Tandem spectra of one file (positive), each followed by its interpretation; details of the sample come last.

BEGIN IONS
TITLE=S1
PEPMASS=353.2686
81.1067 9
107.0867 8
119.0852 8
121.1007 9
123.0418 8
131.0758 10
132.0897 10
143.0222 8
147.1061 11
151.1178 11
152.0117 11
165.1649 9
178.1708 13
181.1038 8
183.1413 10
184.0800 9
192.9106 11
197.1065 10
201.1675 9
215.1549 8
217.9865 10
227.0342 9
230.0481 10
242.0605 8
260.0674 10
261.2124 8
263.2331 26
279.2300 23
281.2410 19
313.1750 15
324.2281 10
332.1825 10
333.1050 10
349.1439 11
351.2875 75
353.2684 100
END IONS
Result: Ion formula probably C21H37O4+. A better scan would help confirm this. Some main peaks are unassigned, so the spectrum may be mixed. It comes off at 461 s.

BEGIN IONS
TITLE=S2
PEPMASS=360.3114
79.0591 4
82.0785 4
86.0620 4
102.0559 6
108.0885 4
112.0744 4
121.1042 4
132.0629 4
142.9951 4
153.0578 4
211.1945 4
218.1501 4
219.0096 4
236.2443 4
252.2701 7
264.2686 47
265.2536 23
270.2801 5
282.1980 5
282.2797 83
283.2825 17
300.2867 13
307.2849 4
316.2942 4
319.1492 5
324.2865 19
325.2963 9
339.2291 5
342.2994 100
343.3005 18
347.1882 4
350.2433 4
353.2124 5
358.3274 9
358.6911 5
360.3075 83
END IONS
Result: Ranked ion formulas (unconfirmed): C20H42NO4+ 0.88. Top candidate: [M+H]+ of C20H41NO4. If C20H42NO4+: peaks explained: 342.2994 C20H40NO3+, 282.2797 C18H36NO+, 270.2801 C17H36NO+, 265.2536 C18H33O+, 264.2686 C18H34N+, 102.0559 C4H8NO2+. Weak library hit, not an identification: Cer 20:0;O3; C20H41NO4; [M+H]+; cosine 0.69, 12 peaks. It comes off at 464 s.

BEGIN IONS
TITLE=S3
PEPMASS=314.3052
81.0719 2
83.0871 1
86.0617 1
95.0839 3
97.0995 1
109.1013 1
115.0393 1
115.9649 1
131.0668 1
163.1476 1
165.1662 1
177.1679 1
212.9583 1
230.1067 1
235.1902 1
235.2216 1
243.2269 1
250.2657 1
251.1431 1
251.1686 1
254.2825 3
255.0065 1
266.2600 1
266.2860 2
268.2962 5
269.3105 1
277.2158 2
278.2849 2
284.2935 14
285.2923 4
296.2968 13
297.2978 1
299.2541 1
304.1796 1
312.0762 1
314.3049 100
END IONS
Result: The ion is C19H40NO2+. A better scan would help confirm this. It comes off at 462 s.

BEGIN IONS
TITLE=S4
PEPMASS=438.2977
119.0869 5
122.9902 4
130.0852 4 C6H12NO2+
135.1146 6
147.1148 4
158.1090 4
159.1173 6 C12H15+
165.0889 3
173.1287 6
189.1631 6 C14H21+
191.1098 5
191.1310 3
197.1308 5 C8H22O3P+
215.1766 9
219.1366 3 C14H19O2+
229.1628 3
231.1365 3 C15H19O2+
231.1643 4
245.1135 3 C8H22O6P+
266.2849 42 C18H36N+
267.2906 5
284.2966 7
299.2577 5 C18H35O3+
306.1675 3
311.2476 3
313.1723 4
341.0287 3
342.8131 4
364.2384 5
364.2630 4 C18H39NO4P+ loss of C3H6O2
393.3199 4
395.2561 5 C19H40O6P+ loss of C2H5N
401.3102 4
421.2923 4
436.2931 6
438.2999 100 C21H45NO6P+ precursor
END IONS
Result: Ion formula probably C21H45NO6P+. It comes off at 462 s.
Structure candidates for C21H44NO6P [M+H]+, most likely first: CCCCCCCCCCCCCCCC(O)C(COP(=O)(O)OC)NC(C)=O, p=14%; something else, p=86%

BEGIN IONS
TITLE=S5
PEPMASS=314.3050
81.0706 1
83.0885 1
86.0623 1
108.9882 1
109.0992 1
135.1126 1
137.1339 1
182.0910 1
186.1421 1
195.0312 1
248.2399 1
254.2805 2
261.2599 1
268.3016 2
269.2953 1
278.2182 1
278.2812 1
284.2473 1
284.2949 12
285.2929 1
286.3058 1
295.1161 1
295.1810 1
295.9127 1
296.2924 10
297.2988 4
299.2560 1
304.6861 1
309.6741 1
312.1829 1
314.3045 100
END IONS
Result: The ion is C19H40NO2+. A better scan would help confirm this. It comes off at 463 s.

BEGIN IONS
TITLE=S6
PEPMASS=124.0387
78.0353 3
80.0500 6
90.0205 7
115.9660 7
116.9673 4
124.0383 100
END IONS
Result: The ion is C6H6NO2+. A better scan would help confirm this. It comes off at 464 s.

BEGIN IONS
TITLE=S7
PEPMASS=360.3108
81.0700 6 C6H9+
102.0542 9 C4H8NO2+
121.1018 5 C9H13+
125.0982 4
125.1318 3
135.1130 5
164.2085 4
173.1117 3
183.0683 4
219.0770 3
252.2672 7 C17H34N+
254.2823 7
255.0880 6
264.2700 68 C18H34N+ loss of C2H8O4
265.2510 13 C18H33O+ loss of C2H9NO3
266.2547 5
276.2037 3
281.2477 5 C18H33O2+ loss of C2H9NO2
282.2479 5
282.2786 71 C18H36NO+ loss of C2H6O3
283.2906 14
298.3099 4 C19H40NO+ loss of CH2O3
300.2935 8
306.2759 9
307.3058 4
318.3003 4 C18H40NO3+ loss of C2H2O
324.2870 37
337.2064 4
342.2547 4
342.2989 100 C20H40NO3+ loss of H2O
343.3018 28
344.2995 6
353.0910 4
355.2144 6
358.3352 5
360.3112 98 C20H42NO4+ precursor
END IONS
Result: Tentatively the lipid Cer 20:0;O3 (C20H41NO4, [M+H]+). It comes off at 465 s.

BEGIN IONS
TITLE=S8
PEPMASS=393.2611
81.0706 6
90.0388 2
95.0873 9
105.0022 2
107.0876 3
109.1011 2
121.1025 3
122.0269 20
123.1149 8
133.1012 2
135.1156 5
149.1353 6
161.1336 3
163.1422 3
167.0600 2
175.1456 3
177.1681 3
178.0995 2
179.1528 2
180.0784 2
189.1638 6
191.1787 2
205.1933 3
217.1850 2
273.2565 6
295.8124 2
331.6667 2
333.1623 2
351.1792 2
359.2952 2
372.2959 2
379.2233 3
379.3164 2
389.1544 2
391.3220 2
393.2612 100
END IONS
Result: Ion formula probably C23H37O5+. A better scan would help confirm this. It comes off at 462 s.

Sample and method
Organism: Mus musculus
Mass spectrometer: maXis
Genotype: wild type
Material: feces
Method: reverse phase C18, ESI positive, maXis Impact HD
Treatment: normal chow diet
Antibiotics: none
Strain: C57Bl/6
Time: 6 months
Extract: ethanol-water (9:1)
Title: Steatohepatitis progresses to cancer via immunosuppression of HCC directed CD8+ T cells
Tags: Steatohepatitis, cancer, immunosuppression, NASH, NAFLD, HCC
